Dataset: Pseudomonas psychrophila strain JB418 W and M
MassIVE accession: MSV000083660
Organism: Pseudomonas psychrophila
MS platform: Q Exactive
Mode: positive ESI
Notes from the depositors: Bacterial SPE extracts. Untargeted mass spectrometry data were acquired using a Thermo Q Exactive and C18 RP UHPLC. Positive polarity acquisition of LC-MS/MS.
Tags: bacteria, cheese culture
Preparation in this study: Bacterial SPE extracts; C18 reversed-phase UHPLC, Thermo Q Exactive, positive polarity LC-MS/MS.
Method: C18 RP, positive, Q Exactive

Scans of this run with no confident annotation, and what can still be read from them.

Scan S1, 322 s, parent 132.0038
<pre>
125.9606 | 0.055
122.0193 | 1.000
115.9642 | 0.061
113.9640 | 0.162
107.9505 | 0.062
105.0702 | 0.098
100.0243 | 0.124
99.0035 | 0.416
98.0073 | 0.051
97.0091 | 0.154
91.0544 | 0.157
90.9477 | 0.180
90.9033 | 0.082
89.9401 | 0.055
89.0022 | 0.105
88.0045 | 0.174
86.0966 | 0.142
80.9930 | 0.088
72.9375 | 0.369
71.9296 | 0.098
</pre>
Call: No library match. No confident formula.

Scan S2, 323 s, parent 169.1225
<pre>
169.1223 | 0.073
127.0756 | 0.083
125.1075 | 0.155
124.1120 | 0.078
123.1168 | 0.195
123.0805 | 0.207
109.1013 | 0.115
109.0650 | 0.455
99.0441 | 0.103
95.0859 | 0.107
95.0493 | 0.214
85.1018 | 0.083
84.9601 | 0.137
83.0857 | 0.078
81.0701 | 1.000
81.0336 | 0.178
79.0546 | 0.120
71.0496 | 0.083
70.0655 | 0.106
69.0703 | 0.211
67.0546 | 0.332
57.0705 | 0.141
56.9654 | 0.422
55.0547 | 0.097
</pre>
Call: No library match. No confident formula. Mass differences fit CH2O2 to 123.1168, C2H6O to 123.0805, C2H4O2 to 109.1013. By mass alone: 123.1168 C9H15+, 123.0805 C8H11O+, 109.0650 C7H9O+, 95.0493 C6H7O+, 81.0701 C6H9+, 81.0336 C5H5O+, 69.0703 C5H9+, 67.0546 C5H7+.

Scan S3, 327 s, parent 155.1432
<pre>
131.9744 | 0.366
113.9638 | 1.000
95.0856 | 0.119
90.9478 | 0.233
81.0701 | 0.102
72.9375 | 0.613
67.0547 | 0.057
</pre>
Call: Peaks explained: 95.0856 C7H11+, 81.0701 C6H9+, 67.0547 C5H7+. Likely formula C10H18O ([M+H]+, ion C10H19O+). Some main peaks are unassigned, so the spectrum may be mixed.

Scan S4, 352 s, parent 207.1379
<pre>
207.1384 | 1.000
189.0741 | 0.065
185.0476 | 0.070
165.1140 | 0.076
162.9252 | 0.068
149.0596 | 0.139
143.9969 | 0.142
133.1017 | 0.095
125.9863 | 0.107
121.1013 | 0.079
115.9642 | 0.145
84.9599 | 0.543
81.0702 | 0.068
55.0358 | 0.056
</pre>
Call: Best ion formula, uncertain: C13H19O2+. This scan alone may not settle the call.

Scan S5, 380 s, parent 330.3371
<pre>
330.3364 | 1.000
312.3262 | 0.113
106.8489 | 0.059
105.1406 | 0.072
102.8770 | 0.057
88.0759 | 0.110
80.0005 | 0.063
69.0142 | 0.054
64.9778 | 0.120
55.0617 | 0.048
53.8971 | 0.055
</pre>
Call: Main product ions: 312.3262 C20H42NO+, 88.0759 C4H10NO+. Best ion formula, uncertain: C20H44NO2+.

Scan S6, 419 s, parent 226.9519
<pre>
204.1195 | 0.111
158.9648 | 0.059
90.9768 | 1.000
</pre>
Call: Reads as inorganic or metal-containing ion. Confidence 0.65.
